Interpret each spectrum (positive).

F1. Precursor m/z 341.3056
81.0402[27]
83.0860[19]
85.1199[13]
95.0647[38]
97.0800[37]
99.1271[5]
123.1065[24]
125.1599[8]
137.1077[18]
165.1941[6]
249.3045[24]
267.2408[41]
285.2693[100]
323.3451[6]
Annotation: The ion is C21H41O3+. A better scan would help confirm this. Much of the strong signal is not assigned to this ion. Observed at 720 s.

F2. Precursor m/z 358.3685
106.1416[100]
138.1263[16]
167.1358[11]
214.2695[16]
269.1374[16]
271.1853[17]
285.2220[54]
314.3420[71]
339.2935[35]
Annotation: Best ion formula, uncertain: C22H48NO2+. Observed at 720 s.

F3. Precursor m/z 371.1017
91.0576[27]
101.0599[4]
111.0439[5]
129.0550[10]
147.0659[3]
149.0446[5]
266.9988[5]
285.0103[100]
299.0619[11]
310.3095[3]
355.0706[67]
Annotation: Reads as siloxane background ion. A better scan would help confirm this. Observed at 723 s.

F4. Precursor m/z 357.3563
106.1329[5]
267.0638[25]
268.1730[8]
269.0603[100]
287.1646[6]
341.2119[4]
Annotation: Best ion formula, uncertain: C22H46NO2+. The selected precursor is its M+1 isotope peak. Observed at 724 s.

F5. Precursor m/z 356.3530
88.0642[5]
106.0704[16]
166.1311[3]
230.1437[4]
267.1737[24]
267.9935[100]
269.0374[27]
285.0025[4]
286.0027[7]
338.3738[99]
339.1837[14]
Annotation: The ion is C22H46NO2+. Much of the strong signal is not assigned to this ion. Observed at 725 s.

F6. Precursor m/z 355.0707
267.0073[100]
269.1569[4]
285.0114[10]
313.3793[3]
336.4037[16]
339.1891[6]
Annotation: Reads as siloxane background ion. A better scan would help confirm this. Observed at 726 s.

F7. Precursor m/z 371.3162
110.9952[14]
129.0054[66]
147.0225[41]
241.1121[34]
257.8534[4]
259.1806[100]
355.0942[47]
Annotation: The ion is C22H43O4+. A better scan would help confirm this. Much of the strong signal is not assigned to this ion. Observed at 733 s.

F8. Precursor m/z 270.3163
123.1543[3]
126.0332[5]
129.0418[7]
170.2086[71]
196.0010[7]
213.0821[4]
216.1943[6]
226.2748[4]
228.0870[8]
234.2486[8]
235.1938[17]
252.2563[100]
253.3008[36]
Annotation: Best ion formula, uncertain: C18H40N+. Much of the strong signal is not assigned to this ion. Observed at 737 s.

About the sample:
Source: Homo sapiens
MS platform: LTQ Orbitrap Velos
Sample: strain: HEK293T; treatment: viral protein NSP10 plasmid; time: 48 h; material: cells
Study: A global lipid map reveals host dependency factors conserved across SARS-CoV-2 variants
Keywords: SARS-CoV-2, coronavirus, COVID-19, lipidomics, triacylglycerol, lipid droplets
